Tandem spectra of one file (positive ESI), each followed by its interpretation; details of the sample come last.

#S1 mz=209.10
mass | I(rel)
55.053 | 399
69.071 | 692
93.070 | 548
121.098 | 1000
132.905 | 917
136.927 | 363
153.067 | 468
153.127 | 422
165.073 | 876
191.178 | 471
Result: Likely inorganic or metal-containing ion. A better scan would help confirm this. Retention 13.4 min.

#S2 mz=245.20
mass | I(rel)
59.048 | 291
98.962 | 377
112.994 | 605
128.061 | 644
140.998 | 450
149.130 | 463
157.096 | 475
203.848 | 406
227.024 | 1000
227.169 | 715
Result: Likely inorganic or metal-containing ion. A better scan would help confirm this. Retention 13.4 min.

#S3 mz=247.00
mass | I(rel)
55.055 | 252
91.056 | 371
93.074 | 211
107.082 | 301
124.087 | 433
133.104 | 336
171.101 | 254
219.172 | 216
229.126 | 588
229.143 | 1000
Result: Likely inorganic or metal-containing ion. A better scan would help confirm this. Retention 13.4 min.

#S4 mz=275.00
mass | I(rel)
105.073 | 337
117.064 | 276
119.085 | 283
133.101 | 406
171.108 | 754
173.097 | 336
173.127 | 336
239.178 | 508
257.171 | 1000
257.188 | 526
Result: Not annotated. Retention 13.4 min.

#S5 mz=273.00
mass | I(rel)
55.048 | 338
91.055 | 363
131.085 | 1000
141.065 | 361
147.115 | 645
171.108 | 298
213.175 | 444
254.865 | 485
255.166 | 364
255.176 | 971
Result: Likely inorganic or metal-containing ion. A better scan would help confirm this. Retention 13.4 min.

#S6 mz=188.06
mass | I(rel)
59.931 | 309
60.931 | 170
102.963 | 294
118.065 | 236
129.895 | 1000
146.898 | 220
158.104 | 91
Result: Likely inorganic or metal-containing ion. Retention 13.4 min.

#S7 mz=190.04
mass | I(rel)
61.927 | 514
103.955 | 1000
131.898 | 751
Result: Likely inorganic or metal-containing ion. A better scan would help confirm this. Retention 13.4 min.

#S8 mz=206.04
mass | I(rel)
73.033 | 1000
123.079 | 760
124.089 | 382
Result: Likely inorganic or metal-containing ion. A better scan would help confirm this. Retention 13.4 min.

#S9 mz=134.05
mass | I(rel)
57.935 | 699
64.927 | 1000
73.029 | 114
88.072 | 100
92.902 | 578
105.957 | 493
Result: Likely inorganic or metal-containing ion. Retention 13.4 min.

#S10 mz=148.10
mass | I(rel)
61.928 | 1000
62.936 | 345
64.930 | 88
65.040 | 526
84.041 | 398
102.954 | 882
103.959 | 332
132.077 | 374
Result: Likely inorganic or metal-containing ion. A better scan would help confirm this. Retention 13.4 min.

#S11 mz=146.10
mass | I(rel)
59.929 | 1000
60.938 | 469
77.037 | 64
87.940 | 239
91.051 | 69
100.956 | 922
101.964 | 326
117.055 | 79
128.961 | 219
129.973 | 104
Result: Likely inorganic or metal-containing ion. Retention 13.4 min.

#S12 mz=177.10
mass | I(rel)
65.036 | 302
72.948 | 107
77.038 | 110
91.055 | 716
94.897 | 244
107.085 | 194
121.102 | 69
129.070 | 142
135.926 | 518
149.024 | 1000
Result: Low-mass fragments fit 107.085 C8H11+. Retention 13.4 min.

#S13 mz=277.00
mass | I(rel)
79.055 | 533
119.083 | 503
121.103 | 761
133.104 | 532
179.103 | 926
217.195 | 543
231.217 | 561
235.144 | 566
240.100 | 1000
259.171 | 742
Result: No confident match or formula. Retention 13.5 min.

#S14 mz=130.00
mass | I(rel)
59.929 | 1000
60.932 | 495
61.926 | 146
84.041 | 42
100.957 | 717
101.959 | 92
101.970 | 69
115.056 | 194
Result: Likely inorganic or metal-containing ion. Retention 13.5 min.

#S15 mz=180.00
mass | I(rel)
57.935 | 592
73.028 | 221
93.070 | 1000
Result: Likely inorganic or metal-containing ion. A better scan would help confirm this. Retention 13.5 min.

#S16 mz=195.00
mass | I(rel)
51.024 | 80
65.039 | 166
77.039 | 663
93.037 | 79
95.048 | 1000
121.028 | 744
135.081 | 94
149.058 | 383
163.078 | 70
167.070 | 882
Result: Low-mass fragments fit 121.028 C7H5O2+. Retention 13.5 min.

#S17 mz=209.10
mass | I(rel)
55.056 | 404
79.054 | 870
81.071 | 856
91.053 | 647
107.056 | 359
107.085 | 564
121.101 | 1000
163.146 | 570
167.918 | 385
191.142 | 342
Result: Likely inorganic or metal-containing ion. A better scan would help confirm this. Retention 13.5 min.

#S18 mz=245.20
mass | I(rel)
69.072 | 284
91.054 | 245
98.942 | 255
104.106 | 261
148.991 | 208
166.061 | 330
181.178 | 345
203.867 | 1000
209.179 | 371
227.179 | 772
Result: Likely inorganic or metal-containing ion. A better scan would help confirm this. Retention 13.5 min.

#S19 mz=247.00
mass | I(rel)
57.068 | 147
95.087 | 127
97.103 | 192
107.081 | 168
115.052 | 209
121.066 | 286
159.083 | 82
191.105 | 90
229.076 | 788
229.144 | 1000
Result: Likely inorganic or metal-containing ion. A better scan would help confirm this. Retention 13.5 min.

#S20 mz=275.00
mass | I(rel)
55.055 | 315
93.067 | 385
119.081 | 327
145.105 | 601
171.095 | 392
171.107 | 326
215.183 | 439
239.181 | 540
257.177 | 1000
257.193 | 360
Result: Unknown. Retention 13.5 min.

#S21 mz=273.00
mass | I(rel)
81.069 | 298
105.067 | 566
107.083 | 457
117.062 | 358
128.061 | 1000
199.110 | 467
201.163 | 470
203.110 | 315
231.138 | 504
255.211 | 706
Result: Likely inorganic or metal-containing ion. A better scan would help confirm this. Retention 13.5 min.

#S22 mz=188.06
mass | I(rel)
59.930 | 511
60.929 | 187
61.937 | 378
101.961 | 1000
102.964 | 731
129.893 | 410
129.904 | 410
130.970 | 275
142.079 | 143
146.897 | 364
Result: Likely inorganic or metal-containing ion. Retention 13.5 min.

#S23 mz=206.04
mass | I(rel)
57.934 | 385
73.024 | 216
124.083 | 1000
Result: Likely inorganic or metal-containing ion. A better scan would help confirm this. Retention 13.5 min.

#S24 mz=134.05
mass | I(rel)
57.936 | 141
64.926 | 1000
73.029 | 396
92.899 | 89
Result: Likely inorganic or metal-containing ion. A better scan would help confirm this. Retention 13.5 min.

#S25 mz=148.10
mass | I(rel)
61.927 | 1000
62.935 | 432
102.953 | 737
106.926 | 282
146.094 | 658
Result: Likely inorganic or metal-containing ion. A better scan would help confirm this. Retention 13.5 min.

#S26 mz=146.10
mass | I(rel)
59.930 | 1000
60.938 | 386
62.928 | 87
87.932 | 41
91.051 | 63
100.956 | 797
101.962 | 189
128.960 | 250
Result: Likely inorganic or metal-containing ion. Retention 13.5 min.

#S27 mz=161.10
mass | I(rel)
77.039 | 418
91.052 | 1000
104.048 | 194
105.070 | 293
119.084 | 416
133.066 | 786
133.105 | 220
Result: Unassigned. Retention 13.5 min.

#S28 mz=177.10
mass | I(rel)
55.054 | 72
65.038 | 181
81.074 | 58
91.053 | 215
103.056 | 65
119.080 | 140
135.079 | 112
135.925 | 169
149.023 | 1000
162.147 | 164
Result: Low-mass fragments fit 65.038 C5H5+, 55.054 C4H7+. Retention 13.5 min.

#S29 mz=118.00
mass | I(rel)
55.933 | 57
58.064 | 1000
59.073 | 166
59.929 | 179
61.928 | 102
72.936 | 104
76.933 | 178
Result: Likely inorganic or metal-containing ion. A better scan would help confirm this. Retention 13.5 min.

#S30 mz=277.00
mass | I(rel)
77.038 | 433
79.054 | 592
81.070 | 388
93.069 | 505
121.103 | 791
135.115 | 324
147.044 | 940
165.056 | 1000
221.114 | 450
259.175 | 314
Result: Low-mass fragments fit 79.054 C6H7+, 77.038 C6H5+. Retention 13.5 min.

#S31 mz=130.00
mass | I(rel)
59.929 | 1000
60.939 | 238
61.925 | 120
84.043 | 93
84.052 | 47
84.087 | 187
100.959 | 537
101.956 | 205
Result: Likely inorganic or metal-containing ion. Retention 13.5 min.

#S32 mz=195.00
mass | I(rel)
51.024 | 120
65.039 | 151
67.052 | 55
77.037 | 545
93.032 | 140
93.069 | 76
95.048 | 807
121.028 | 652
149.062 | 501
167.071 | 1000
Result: Not annotated. Retention 13.5 min.

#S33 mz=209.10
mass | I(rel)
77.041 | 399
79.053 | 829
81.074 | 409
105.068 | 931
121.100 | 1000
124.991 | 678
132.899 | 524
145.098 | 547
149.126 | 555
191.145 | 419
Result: Likely inorganic or metal-containing ion. A better scan would help confirm this. Retention 13.5 min.

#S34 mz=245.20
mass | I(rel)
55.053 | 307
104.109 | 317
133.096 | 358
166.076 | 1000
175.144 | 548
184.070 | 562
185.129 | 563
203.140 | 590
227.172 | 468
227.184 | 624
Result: Likely inorganic or metal-containing ion. A better scan would help confirm this. Retention 13.5 min.

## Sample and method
Sample origin: Mus musculus
Mass spectrometer: ABI Sciex 5600 TripleTOF
Preparation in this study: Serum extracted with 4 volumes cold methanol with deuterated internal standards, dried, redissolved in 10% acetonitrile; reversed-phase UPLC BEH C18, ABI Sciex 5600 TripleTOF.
Sample: genotype: wild type; treatment: none (chow diet); material: serum; chromatography: Reversed phase; ACQUITY UPLC BEH C18 (100 x 2.1mm,1.7um)
Title: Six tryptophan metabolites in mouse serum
